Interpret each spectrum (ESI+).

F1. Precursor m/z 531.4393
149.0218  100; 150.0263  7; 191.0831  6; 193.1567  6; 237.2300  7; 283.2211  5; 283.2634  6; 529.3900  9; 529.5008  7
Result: Tentative composition C34H59O4+. Some main peaks are unassigned, so the spectrum may be mixed. tR 612 s.

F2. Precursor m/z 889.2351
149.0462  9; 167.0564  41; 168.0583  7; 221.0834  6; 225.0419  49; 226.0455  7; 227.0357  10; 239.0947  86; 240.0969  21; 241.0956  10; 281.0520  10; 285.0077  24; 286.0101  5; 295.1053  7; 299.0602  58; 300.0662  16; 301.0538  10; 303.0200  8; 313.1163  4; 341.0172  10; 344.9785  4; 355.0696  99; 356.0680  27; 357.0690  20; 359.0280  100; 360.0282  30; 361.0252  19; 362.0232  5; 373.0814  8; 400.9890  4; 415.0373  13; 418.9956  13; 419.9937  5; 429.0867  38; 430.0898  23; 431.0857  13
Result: Reads as siloxane background ion. Estimated probability 0.95. tR 591 s.

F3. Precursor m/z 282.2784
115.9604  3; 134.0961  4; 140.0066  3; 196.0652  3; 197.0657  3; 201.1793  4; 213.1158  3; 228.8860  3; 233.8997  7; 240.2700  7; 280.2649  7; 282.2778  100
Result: Tentative composition C18H36NO+. tR 627 s.

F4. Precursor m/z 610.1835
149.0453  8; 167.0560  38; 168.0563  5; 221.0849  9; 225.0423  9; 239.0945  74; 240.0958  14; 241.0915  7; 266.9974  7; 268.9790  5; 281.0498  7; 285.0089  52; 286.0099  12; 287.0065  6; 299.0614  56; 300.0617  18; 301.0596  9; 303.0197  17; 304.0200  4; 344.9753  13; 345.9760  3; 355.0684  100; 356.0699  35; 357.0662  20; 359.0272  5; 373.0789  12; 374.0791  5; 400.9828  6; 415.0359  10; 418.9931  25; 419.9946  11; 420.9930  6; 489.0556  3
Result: Reads as siloxane background ion. Estimated probability 0.95. tR 603 s.

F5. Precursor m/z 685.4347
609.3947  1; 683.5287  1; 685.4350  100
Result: Tentative composition C42H63NaO4P+. Another ion of the same compound would help confirm this. tR 612 s.

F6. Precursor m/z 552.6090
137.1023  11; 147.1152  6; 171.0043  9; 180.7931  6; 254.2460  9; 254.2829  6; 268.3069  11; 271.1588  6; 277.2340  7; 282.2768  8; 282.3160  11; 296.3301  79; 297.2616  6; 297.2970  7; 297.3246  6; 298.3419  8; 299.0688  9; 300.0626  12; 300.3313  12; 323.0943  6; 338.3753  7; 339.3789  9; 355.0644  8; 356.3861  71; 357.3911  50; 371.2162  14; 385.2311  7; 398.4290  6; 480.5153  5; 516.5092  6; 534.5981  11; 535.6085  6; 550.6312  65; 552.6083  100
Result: Tentative composition C37H78NO+. This scan alone may not settle the call. tR 598 s.

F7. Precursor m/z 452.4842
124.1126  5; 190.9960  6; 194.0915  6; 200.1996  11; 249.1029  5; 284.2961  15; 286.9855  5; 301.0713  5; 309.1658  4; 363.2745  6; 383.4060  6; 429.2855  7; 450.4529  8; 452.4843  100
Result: Tentative composition C30H62NO+. This scan alone may not settle the call. tR 636 s.

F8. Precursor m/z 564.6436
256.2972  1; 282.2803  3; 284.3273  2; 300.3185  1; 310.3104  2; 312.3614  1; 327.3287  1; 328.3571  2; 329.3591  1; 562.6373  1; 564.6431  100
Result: Tentative composition C39H82N+. tR 612 s.

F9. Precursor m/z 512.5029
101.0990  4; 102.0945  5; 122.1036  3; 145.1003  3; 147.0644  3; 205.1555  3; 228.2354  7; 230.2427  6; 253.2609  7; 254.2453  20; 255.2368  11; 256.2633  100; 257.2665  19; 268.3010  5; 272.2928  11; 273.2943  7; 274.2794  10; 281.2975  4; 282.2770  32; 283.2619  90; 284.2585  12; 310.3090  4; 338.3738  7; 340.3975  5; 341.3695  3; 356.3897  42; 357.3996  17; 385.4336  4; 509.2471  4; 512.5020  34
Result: Ion formula C32H66NO3+; adduct and structure open. tR 595 s.

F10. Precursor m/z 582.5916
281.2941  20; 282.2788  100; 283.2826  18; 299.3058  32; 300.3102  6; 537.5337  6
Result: Likely N-[2-(hexadecanoylamino)ethyl]octadecanamide, CCCCCCCCCCCCCCCCCC(=O)NCCNC(=O)CCCCCCCCCCCCCCC or a close isomer (C36H72N2O2, [M+NH4]+). Estimated probability 0.71. tR 625 s.
Structure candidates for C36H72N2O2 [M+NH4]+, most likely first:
  N-[2-(hexadecanoylamino)ethyl]octadecanamide, CCCCCCCCCCCCCCCCCC(=O)NCCNC(=O)CCCCCCCCCCCCCCC (71%)
  none of these (29%)
Fragment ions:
  m/z 537.5337 C34H69N2O2+ loss of C2H7N
  m/z 299.3058 C18H39N2O+
  m/z 282.2788 C18H36NO+
  m/z 281.2941 C18H37N2+

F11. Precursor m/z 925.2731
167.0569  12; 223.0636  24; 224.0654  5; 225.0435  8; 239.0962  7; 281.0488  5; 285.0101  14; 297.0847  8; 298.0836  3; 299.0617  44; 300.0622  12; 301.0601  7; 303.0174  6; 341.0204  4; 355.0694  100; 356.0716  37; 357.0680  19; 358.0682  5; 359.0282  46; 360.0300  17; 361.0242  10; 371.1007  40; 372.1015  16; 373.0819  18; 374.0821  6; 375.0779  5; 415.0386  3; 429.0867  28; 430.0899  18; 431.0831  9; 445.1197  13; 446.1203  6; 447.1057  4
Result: Reads as siloxane background ion. Estimated probability 0.95. tR 590 s.

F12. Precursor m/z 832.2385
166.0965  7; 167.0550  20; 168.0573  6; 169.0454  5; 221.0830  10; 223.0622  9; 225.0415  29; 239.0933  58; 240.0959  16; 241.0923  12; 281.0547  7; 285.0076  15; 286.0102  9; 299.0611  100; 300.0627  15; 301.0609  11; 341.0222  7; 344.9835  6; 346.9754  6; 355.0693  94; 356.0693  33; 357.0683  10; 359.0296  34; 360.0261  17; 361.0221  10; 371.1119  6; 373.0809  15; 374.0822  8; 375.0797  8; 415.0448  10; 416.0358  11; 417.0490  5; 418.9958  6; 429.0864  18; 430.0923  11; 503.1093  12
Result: Reads as siloxane background ion. Estimated probability 0.95. tR 619 s.

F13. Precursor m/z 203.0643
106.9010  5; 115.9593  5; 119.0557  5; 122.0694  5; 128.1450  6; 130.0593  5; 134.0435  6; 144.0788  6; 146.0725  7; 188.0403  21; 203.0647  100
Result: Tentative composition C11H11N2S+. This scan alone may not settle the call. tR 608 s.

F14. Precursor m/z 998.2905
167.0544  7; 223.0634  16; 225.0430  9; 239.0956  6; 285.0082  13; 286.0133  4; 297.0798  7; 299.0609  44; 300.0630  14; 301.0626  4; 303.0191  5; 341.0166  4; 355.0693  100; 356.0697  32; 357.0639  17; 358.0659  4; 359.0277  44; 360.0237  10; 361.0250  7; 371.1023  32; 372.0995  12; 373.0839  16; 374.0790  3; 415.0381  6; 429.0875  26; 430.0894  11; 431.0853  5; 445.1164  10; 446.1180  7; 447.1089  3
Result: Reads as siloxane background ion. Estimated probability 0.95. tR 624 s.

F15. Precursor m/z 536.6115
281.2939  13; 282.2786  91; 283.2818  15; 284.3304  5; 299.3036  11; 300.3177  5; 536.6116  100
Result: Tentative composition C37H78N+. Some main peaks are unassigned, so the spectrum may be mixed. tR 641 s.

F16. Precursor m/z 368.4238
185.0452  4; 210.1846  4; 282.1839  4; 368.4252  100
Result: Tentative composition C25H54N+. tR 630 s.

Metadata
Acquired on: maXis
Method: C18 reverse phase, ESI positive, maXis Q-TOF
Run type: blank
Project: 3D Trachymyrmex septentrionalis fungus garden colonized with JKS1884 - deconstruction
